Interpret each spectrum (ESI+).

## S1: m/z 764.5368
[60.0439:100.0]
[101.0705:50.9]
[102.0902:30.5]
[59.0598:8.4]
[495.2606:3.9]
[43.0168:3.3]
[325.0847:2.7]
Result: Fragments with one fitting formula: 101.0705 C4H9N2O+, 60.0439 C2H6NO+, 59.0598 C2H7N2+. Formula: undetermined. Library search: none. It comes off at 691 s.

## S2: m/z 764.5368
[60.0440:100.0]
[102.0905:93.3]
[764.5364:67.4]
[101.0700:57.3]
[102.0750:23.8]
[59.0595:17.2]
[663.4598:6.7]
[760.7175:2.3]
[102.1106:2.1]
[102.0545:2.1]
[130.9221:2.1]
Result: Fragments with one fitting formula: 101.0700 C4H9N2O+, 60.0440 C2H6NO+, 59.0595 C2H7N2+. Formula: undetermined. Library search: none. It comes off at 693 s.

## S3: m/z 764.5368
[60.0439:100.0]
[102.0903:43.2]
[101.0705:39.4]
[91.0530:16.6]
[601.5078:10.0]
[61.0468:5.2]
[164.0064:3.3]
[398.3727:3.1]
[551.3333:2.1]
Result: Fragments with one fitting formula: 101.0705 C4H9N2O+, 60.0439 C2H6NO+. Formula: undetermined. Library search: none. It comes off at 693 s.

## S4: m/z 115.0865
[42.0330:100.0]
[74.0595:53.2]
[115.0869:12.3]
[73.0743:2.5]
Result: Tentative composition C5H11N2O+. A better scan would help confirm this. It comes off at 699 s.
Peak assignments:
m/z 115.0869 C5H11N2O+ (precursor)
m/z 74.0595 C3H8NO+ (loss of C2H3N)
m/z 42.0330 C2H4N+ (loss of C3H7NO)

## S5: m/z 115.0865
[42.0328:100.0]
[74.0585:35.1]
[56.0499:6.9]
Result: Tentative composition C5H11N2O+. A better scan would help confirm this. It comes off at 700 s.
Peak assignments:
m/z 56.0499 C3H6N+ (loss of C2H5NO)
m/z 42.0328 C2H4N+ (loss of C3H7NO)

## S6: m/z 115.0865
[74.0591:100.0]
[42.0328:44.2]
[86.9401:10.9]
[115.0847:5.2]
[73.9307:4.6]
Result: Tentative composition C5H11N2O+. A better scan would help confirm this. It comes off at 702 s.
Peak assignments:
m/z 74.0591 C3H8NO+ (loss of C2H3N)
m/z 42.0328 C2H4N+ (loss of C3H7NO)

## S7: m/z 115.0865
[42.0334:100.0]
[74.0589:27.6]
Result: Tentative composition C5H11N2O+. A better scan would help confirm this. It comes off at 702 s.
Peak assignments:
m/z 74.0589 C3H8NO+ (loss of C2H3N)
m/z 42.0334 C2H4N+ (loss of C3H7NO)

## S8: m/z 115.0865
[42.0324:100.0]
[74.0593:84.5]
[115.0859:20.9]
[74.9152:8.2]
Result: Tentative composition C5H11N2O+. A better scan would help confirm this. It comes off at 706 s.

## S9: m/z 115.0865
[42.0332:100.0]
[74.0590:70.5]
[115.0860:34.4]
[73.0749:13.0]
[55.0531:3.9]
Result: Tentative composition C5H11N2O+. It comes off at 709 s.
Peak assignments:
m/z 115.0860 C5H11N2O+ (precursor)
m/z 74.0590 C3H8NO+ (loss of C2H3N)
m/z 73.0749 C3H9N2+ (loss of C2H2O)
m/z 42.0332 C2H4N+ (loss of C3H7NO)

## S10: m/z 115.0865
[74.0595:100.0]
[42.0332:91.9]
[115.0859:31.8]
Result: Tentative composition C5H11N2O+. A better scan would help confirm this. It comes off at 711 s.
Peak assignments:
m/z 115.0859 C5H11N2O+ (precursor)
m/z 74.0595 C3H8NO+ (loss of C2H3N)
m/z 42.0332 C2H4N+ (loss of C3H7NO)

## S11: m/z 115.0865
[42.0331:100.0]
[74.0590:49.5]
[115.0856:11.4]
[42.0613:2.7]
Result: Tentative composition C5H11N2O+. A better scan would help confirm this. It comes off at 713 s.
Peak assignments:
m/z 115.0856 C5H11N2O+ (precursor)
m/z 74.0590 C3H8NO+ (loss of C2H3N)
m/z 42.0331 C2H4N+ (loss of C3H7NO)

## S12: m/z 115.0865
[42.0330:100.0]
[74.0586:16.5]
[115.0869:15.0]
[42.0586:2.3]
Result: Tentative composition C5H11N2O+. It comes off at 713 s.
Peak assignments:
m/z 115.0869 C5H11N2O+ (precursor)
m/z 42.0330 C2H4N+ (loss of C3H7NO)

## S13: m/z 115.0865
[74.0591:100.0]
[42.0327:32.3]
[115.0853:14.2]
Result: Tentative composition C5H11N2O+. A better scan would help confirm this. It comes off at 715 s.
Peak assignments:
m/z 115.0853 C5H11N2O+ (precursor)
m/z 74.0591 C3H8NO+ (loss of C2H3N)
m/z 42.0327 C2H4N+ (loss of C3H7NO)

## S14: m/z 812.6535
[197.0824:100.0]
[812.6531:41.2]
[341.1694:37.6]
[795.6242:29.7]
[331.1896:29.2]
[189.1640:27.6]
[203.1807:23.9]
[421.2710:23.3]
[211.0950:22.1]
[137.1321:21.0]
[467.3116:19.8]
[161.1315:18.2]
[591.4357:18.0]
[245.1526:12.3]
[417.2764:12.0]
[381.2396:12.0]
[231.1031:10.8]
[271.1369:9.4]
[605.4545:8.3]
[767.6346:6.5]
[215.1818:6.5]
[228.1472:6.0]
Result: Precursor loses NH3 to 795.6242. Fragments with one fitting formula: 161.1315 C12H17+, 137.1321 C10H17+. Formula: undetermined. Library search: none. It comes off at 717 s.

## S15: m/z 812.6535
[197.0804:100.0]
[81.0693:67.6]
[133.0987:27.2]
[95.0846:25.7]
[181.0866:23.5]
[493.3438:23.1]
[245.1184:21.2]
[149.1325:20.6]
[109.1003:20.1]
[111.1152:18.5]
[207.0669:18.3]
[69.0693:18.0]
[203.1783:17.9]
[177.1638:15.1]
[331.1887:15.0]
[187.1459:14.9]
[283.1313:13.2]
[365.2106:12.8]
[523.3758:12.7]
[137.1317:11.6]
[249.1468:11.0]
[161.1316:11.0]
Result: Fragments with one fitting formula: 161.1316 C12H17+, 149.1325 C11H17+, 137.1317 C10H17+, 109.1003 C8H13+, 81.0693 C6H9+, 69.0693 C5H9+. Formula: undetermined. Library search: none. It comes off at 717 s.

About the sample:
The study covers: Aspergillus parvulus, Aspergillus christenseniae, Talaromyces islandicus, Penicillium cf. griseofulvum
Instrument: 6545 Q-TOF LC/MS
Dataset: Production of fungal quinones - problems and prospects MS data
Keywords: Penicillium, quinones, toluquinone, terreic acid, anthraquinones
Accession: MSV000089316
